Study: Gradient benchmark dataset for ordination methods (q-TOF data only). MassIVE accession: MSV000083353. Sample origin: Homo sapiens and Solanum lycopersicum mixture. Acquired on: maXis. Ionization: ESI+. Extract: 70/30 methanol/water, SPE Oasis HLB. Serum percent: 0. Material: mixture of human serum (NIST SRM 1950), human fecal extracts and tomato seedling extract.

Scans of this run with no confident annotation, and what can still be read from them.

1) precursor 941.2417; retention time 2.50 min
LARGE [over 20%]	639.1897 [C27H36NaO16+],941.2305 [precursor]
SMALL [up to 20%]	177.0532 [C8H10NaO3+],291.0816,324.0213,331.1028 [C14H19O9+],337.2106,339.2175 [C19H31O5+],441.0389,493.1284 [C30H21O7+],639.1243,640.1939,641.1904,793.5361
Interpretation: Tentatively CC1OC(OCC2OC(Oc3c(-c4ccc(O)c(O)c4)oc4cc(O)cc(O)c4c3=O)C(OC3OC(COC(=O)C=Cc4ccc(O)cc4)C(O)C(O)C3O)C(O)C2O)C(O)C(O)C1O or a related isomer (C42H46O23, [M+Na]+).
Structure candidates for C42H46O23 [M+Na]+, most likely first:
  COc1cc(C=CC(=O)OCC2(O)COC(OC3C(Oc4c(-c5ccc(O)c(O)c5)oc5cc(O)cc(O)c5c4=O)OC(COC4OC(C)C(O)C(O)C4O)C(O)C3O)C2O)ccc1O 0.07
  CC1OC(OCC2OC(Oc3c(-c4ccc(O)c(O)c4)oc4cc(O)cc(O)c4c3=O)C(OC3OC(COC(=O)C=Cc4ccc(O)cc4)C(O)C(O)C3O)C(O)C2O)C(O)C(O)C1O 0.03
  other 0.90

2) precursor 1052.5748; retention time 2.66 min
LARGE [over 20%]	1034.5525 [C50H84NO21+ loss of H2O],1035.5590 [C50H85NO21+•]
SMALL [up to 20%]	256.2174,398.3380,416.3466,435.2780,578.3962,579.4089 [C30H59O10+],622.0349,1036.5629,1037.5350,1049.5616,1050.5326
Interpretation: Likely CC1CCC2(NC1)OC1CC3C4CCC5CC(OC6OC(CO)C(OC7OC(CO)C(O)C(OC8OC(O)C(O)C(O)C8O)C7OCC(O)C(O)C(O)C(O)CO)C(O)C6O)CCC5(C)C4CCC3(C)C1C2C or a close isomer (C50H85NO22, [M+H]+). Likely class: Steroids and steroid derivatives.
Structure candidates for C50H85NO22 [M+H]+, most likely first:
  CC1CCC2(NC1)OC1CC3C4CCC5CC(OC6OC(CO)C(OC7OC(CO)C(O)C(OC8OC(O)C(O)C(O)C8O)C7OCC(O)C(O)C(O)C(O)CO)C(O)C6O)CCC5(C)C4CCC3(C)C1C2C 0.41
  CC(CN)CCC1(O)OC2CC3C4CCC5CC(OC6OC(CO)C(OC7OC(CO)C(O)C(OC8OCC(O)C(O)C8O)C7OC7OC(CO)C(O)C(O)C7O)C(O)C6O)CCC5(C)C4CCC3(C)C2C1C 0.04
  other 0.55

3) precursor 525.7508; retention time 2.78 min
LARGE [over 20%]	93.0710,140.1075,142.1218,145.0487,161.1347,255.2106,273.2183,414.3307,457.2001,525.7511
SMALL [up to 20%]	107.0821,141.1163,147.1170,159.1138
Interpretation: Small ions: 147.1170 C11H15+. No confident formula. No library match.

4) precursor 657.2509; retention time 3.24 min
LARGE [over 20%]	270.1106 [C13H18O6+•],307.0973 [C19H15O4+],325.1086,351.0893 [C23H13NO3+•],380.1132 [C21H18NO6+],486.1580
SMALL [up to 20%]	145.0643 [C10H9O+],162.0530,201.0536,293.0802 [C18H13O4+],323.0916 [C19H15O5+],326.1120,352.0901,460.1727 [C24H28O9+•]
Interpretation: Likely formula C36H36N2O10 ([M+H]+, ion C36H37N2O10+).
Structure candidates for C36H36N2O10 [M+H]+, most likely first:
  COc1cc(C2Oc3c(OC)cc(C=CC(=O)NCC(O)c4ccc(O)cc4)cc3C2C(=O)NCC(O)c2ccc(O)cc2)ccc1O (in silico) 0.20
  other 0.80

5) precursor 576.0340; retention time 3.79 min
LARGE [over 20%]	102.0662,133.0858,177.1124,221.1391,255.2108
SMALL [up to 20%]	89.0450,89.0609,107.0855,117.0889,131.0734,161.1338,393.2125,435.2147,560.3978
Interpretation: Small ions: 133.0858 C6H13O3+, 107.0855 C8H11+, 102.0662 C3H8N3O+. No confident formula. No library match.

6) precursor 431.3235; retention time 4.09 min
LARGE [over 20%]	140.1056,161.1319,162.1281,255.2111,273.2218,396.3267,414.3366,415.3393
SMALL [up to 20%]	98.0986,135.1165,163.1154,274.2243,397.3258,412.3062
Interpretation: Small ions: 162.1281 C11H16N+, 135.1165 C10H15+. No confident formula. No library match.

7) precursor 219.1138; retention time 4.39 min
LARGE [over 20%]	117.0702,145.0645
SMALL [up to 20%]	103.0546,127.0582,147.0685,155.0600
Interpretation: Small ions: 145.0645 C10H9O+, 117.0702 C9H9+, 103.0546 C8H7+. No confident formula. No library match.

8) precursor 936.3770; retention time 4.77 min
LARGE [over 20%]	634.2083 [C37H32NO9+],771.2938,799.2858 [C46H43N2O11+ loss of C8H11NO],800.2869
SMALL [up to 20%]	121.0643 [C8H9O+],263.0686,471.1412 [C23H23N2O9+],512.1657,513.1751 [C27H29O10+],538.1554 [C37H20N3O2+],635.2168 [C40H31N2O6+],675.2313 [C36H37NO12+•],772.2995,801.2878
Interpretation: Tentatively COc1cc(C=C(Oc2cc3c(cc2OC)C=C(C(=O)NCCc2ccc(O)cc2)C(C(=O)NCCc2ccc(O)cc2)C3c2ccc(O)c(OC)c2)C(=O)NCCc2ccc(O)cc2)ccc1O or a related isomer (C54H53N3O12, [M+H]+).
Structure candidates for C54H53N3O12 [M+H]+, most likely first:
  COc1cc(C=C(Oc2cc3c(cc2OC)C=C(C(=O)NCCc2ccc(O)cc2)C(C(=O)NCCc2ccc(O)cc2)C3c2ccc(O)c(OC)c2)C(=O)NCCc2ccc(O)cc2)ccc1O 0.25
  COc1cc(C2Oc3c(OC)cc(C=C(Oc4ccc(C=CC(=O)NCCc5ccc(O)cc5)cc4OC)C(=O)NCCc4ccc(O)cc4)cc3C2C(=O)NCCc2ccc(O)cc2)ccc1O 0.08
  other 0.67

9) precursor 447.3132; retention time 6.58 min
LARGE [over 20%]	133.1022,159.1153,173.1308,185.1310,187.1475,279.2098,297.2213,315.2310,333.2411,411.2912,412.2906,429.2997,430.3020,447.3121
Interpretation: Likely formula C27H42O5 ([M+H]+, ion C27H43O5+).

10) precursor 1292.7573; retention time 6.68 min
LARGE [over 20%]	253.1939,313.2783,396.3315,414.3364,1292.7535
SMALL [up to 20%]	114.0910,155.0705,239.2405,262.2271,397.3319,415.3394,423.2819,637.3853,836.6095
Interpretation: Small ions: 155.0705 C8H11O3+, 114.0910 C6H12NO+. No confident formula. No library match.

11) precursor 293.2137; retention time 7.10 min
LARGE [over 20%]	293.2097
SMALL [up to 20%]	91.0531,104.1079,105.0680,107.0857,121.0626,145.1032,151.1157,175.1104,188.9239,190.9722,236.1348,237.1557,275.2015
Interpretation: Best ion formula, uncertain: C18H29O3+.

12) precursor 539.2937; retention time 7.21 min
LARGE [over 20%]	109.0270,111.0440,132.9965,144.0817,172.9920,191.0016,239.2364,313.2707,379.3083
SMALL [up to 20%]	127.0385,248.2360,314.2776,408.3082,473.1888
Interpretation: The ion is C25H47O10S+. Another ion of the same compound would help confirm this.

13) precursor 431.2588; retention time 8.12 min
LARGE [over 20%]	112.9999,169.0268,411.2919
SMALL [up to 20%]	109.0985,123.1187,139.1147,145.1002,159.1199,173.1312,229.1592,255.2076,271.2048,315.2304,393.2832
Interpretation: No confident formula. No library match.

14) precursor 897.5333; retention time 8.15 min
LARGE [over 20%]	337.2729 [C21H37O3+]
SMALL [up to 20%]	134.9808,169.0254 [C4H10O5P+],338.2766,471.2469
Interpretation: Best ion formula, uncertain: C44H83O14P2+.
Structure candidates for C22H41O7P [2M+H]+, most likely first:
  CCCCCC=CCC=CCCCCCCCC(=O)OCC(O)COP(=O)(O)OC 0.30
  other 0.70

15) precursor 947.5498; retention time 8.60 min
LARGE [over 20%]	148.9990,485.2655,486.2703
SMALL [up to 20%]	337.2739 [C21H37O3+]
Interpretation: Best ion formula, uncertain: C46H86NaO14P2+.
Structure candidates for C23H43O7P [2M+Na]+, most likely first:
  CCCCCC=CCC=CCCCCCCCC(=O)OCC(O)COP(=O)(OC)OC (in silico) 0.13
  CCCCCC=CCC=CCCCCCCCC(=O)OCC(O)COP(=O)(O)OCC 0.11
  other 0.76

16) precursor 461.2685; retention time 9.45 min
LARGE [over 20%]	165.0914 [C10H13O2+],461.2651 [precursor]
SMALL [up to 20%]	148.9973 [C2H7NaO4P+],149.0981,164.0853,166.0952,203.1060 [C13H15O2+],205.1214 [C13H17O2+],223.0330,313.2753,314.2717,426.3494,444.3590
Interpretation: Tentatively CCCCCCCCCCCCCCCC(=O)OCC(O)COP(=O)(O)OCC or a related isomer (C21H43O7P, [M+Na]+). Likely class: Glycerophospholipids. A better scan would help confirm this.
Structure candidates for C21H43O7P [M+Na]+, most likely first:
  CCCCCCCCCCCCCCCC(=O)OCC(O)COP(=O)(O)OCC 0.63
  other 0.37

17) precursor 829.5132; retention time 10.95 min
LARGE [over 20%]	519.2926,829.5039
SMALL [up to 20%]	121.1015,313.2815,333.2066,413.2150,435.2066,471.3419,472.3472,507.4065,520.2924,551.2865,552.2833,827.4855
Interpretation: Small ions: 121.1015 C9H13+. No confident formula. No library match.

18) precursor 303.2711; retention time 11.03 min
LARGE [over 20%]	81.0360,91.0545 [C7H7+],93.0694 [C7H9+],95.0855 [C7H11+],105.0709,107.0851 [C8H11+ loss of C13H24O],109.1005 [C8H13+ loss of C13H22O],117.0700 [C9H9+ loss of C12H26O],119.0857 [C9H11+ loss of C12H24O],121.1014 [C9H13+ loss of C12H22O],123.0790,131.0859 [C10H11+ loss of C11H24O],133.1006 [C10H13+ loss of C11H22O],145.1014 [C11H13+ loss of C10H22O]
Interpretation: The ion is C21H35O+.

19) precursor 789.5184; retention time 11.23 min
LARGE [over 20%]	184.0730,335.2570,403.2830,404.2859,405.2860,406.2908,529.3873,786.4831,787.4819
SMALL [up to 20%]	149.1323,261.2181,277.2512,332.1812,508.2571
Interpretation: Small ions: 149.1323 C11H17+. No confident formula. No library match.

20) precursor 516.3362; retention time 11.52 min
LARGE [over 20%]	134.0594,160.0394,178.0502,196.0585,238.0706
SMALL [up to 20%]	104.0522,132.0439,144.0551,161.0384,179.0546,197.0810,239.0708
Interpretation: Small ions: 144.0551 C8H6N3+, 132.0439 C8H6NO+. No confident formula. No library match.

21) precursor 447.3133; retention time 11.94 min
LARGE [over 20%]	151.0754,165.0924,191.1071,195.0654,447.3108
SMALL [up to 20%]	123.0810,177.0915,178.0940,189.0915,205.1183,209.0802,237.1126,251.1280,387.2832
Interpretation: Small ions: 151.0754 C9H11O2+. Formula candidates: C27H43O5+ (69% of fragment height). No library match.

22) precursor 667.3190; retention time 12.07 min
LARGE [over 20%]	575.2638 [C35H35N4O4+ loss of C3H8O3],576.2658,635.2862 [C37H39N4O6+ loss of CH4O]
SMALL [up to 20%]	123.0421,193.0852 [C11H13O3+],201.0216,237.1129,279.2327 [C18H31O2+],487.2158 [C36H27N2+ loss of C2H16N2O7],535.2352,577.2726,603.2438,622.0345,636.3034
Interpretation: Best ion formula, uncertain: C38H43N4O7+.

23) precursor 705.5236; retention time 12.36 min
LARGE [over 20%]	184.0727 [C5H15NO4P+],277.1781,705.5150 [precursor]
SMALL [up to 20%]	137.0592 [C8H9O2+],185.0665,223.0638,231.1767,249.1910,267.1191,278.1869 [C17H26O3+•],351.2205,589.4608 [C33H66O6P+ loss of C4H8N2O2],590.4700 [C36H65NO3P+ loss of CH9NO5],591.4639 [C35H64N2O3P+ loss of C2H10O5]
Interpretation: Best ion formula, uncertain: C37H74N2O8P+.

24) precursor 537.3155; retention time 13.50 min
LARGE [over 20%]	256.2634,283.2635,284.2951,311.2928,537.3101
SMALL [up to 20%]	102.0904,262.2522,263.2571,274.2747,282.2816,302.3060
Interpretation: Best ion formula, uncertain: C31H47NaO4P+. Another ion of the same compound would help confirm this.

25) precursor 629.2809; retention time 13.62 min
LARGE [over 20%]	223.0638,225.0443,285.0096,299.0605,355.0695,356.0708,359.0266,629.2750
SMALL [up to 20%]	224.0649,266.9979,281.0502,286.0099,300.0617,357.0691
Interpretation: No confident formula. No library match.

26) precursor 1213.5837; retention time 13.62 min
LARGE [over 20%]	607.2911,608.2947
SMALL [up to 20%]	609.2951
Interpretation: Best ion formula, uncertain: C72H77N8O10+. Some main peaks are unassigned, so the spectrum may be mixed.

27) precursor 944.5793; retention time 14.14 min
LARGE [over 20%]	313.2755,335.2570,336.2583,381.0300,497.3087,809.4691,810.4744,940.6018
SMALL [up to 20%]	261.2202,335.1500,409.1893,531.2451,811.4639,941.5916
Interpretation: No confident formula. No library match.

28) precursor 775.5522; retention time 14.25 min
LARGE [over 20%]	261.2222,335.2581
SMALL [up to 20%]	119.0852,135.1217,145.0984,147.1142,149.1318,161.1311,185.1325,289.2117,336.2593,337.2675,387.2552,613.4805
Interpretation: Small ions: 119.0852 C9H11+. No confident formula. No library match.

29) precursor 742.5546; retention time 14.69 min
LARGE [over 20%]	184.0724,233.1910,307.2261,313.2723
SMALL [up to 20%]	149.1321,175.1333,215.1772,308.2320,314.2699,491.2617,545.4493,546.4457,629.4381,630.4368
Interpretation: Best ion formula, uncertain: C41H76NO10+.

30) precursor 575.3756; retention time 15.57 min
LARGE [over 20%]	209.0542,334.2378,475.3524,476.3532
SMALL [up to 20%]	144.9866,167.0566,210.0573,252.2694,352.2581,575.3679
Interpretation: Small ions: 167.0566 C6H7N4O2+. Formula candidates: C33H47N6O3+ (82% of fragment height). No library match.
